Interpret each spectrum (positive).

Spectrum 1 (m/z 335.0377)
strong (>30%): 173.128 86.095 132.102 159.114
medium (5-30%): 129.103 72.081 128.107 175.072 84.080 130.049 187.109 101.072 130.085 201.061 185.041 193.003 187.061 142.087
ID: By mass alone: 132.102 C6H14NO2+, 128.107 C7H14NO+, 72.081 C4H10N+. Eluted at 0.4 min.

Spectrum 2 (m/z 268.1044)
strong (>30%): 136.062 [C5H6N5+] 152.057 [C5H6N5O+]
medium (5-30%): 135.029 [C5H3N4O+] 153.041 [C5H5N4O2+] 110.033 177.078 [C8H9N4O+ (loss of C2H5NO3)] 110.070 [C5H8N3+] 137.060 206.104 [C9H12N5O+ (loss of CH2O3)]
weak (<5%): 119.035 [C5H3N4+]
ID: Likely Adenosine, Nc1ncnc2c1ncn2C1OC(CO)C(O)C1O or a close isomer (C10H13N5O4, [M+H]+). (p = 0.82). Eluted at 0.4 min.
Chance of each structure for C10H13N5O4 [M+H]+: 0.48 Adenosine, Nc1ncnc2c1ncn2C1OC(CO)C(O)C1O; 0.11 Nc1nncc2c1ncn2C1(O)C(O)COC1CO; 0.41 something else

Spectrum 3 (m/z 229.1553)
strong (>30%): 142.086 [C7H12NO2+ (loss of C4H9NO)] 229.156 [C11H21N2O3+ precursor]
medium (5-30%): 70.064 [C4H8N+] 114.054 [C5H8NO2+] 124.076 [C7H10NO+] 143.089
weak (<5%): 96.080 114.091 [C6H12NO+] 116.071 [C5H10NO2+] 84.080 [C5H10N+] 124.038
ID: Tentatively Tmap, CC(C(=O)N1CCCC1C(=O)[O-])[N+](C)(C)C (C11H21N2O3, [M]+). (p = 0.66). Eluted at 0.4 min.
Chance of each structure: 0.66 Tmap, CC(C(=O)N1CCCC1C(=O)[O-])[N+](C)(C)C as [M]+; 0.03 C[N+](C)(C)CCC(=O)N1CCCC1C(=O)O as [M]+ (in silico); 0.31 something else

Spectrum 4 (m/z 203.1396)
strong (>30%): 86.096 [C5H12N+]
medium (5-30%): 84.080 [C5H10N+] 98.059 [C5H8NO+] 144.067 120.080 156.136 87.100 70.065 [C4H8N+] 103.053 98.975 138.056
weak (<5%): 102.055 [C4H8NO2+] 112.989 143.074 120.026 131.004
ID: Ion C9H19N2O3+, likely [M+H]+ of C9H18N2O3; structure open. Likely class: Carboxylic acids and derivatives. (p = 0.81). Eluted at 0.4 min.
Chance of each structure for C9H18N2O3 [M+H]+: 0.14 Leu-ala, CC(C)CC(N)C(=O)NC(C)C(=O)O; 0.04 Ala-Ile, CCC(C)C(NC(=O)C(C)N)C(=O)O; 0.82 something else

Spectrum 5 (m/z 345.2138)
strong (>30%): 86.095 185.165 [C10H21N2O+] 133.061 [C4H9N2O3+]
medium (5-30%): 72.080 [C4H10N+] 343.111 148.060 [C5H10NO4+] 173.127 129.101 164.071 [C9H10NO2+] 84.080 [C5H10N+] 136.077 84.043 245.111 303.112 130.049 235.092 171.150 [C9H19N2O+] 229.116
ID: Ion C15H29N4O5+, likely [M+H]+ of C15H28N4O5; structure open. Likely class: Polypeptides. This scan alone may not settle the call. (p = 0.92). Eluted at 0.5 min.

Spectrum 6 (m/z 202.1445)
strong (>30%): 156.139 [C9H18NO+ (loss of CH2O2)]
medium (5-30%): 138.128 [C9H16N+ (loss of CH2O2 + H2O)] 70.064 [C4H8N+] 85.088 84.080 [C5H10N+] 86.095 144.066 [C6H10NO3+ (loss of C4H10)] 100.075 110.070 98.060 [C5H8NO+] 157.143 128.143 [C8H18N+ (loss of C2H2O3)] 120.077
weak (<5%): 114.089 136.110 96.080 [C6H10N+]
ID: Ion C10H20NO3+, likely [M+H]+ of C10H19NO3; structure open. Likely class: Carboxylic acids and derivatives. This scan alone may not settle the call. (p = 0.92). Eluted at 0.5 min.
Chance of each structure for C10H19NO3 [M+H]+: 0.08 CC(=O)C(C)NC(CC(C)C)C(=O)O (in silico); 0.03 4-methyl-2-(2-oxobutylamino)pentanoic acid, CCC(=O)CNC(CC(C)C)C(=O)O; 0.89 something else

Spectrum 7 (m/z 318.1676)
strong (>30%): 86.096 [C5H12N+] 143.118 [C7H15N2O+] 217.119 [C9H17N2O4+]
medium (5-30%): 185.165 [C10H21N2O+] 98.060 [C5H8NO+] 70.065 [C4H8N+] 84.043 144.067 120.081 [C8H10N+] 148.061 [C5H10NO4+] 197.130 173.128 [C8H17N2O2+] 156.138 [C9H18NO+] 72.079 200.129 116.070 [C5H10NO2+] 166.050 [C8H8NO3+] 130.051 [C5H8NO3+]
ID: Ion C13H24N3O6+, likely [M+H]+ of C13H23N3O6; structure open. This scan alone may not settle the call. (p = 0.72). Eluted at 0.5 min.
Chance of each structure for C13H23N3O6 [M+H]+: 0.12 Gly-Ile-Glu, CCC(C)C(NC(=O)CN)C(=O)NC(CCC(=O)O)C(=O)O; 0.10 Gly-Leu-Glu, CC(C)CC(NC(=O)CN)C(=O)NC(CCC(=O)O)C(=O)O; 0.08 Leu-Gly-Glu, CC(C)CC(N)C(=O)NCC(=O)NC(CCC(=O)O)C(=O)O; 0.03 CCC(C)C(NC(=O)CN)C(=O)NC(C(=O)O)C(C)C(=O)O (in silico); 0.67 something else

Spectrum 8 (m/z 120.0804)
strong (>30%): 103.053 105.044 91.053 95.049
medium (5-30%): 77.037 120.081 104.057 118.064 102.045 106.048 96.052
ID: Ion formula C8H10N+; adduct and structure open. This scan alone may not settle the call. Eluted at 0.5 min.

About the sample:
Source given for the study: food metagenome
Acquired on: maXis
Sample metadata: strain: apple variety Granny; time: day 10 of fermentation; latitude and longitude as deposited: 33.09 N, 116.64 W; extract: methanol; method: C18 reverse phase, positive ESI, maXis Impact HD; material: particulate matter from fermenting juice
Study: GFOP - Food - Plate1-26;28
MassIVE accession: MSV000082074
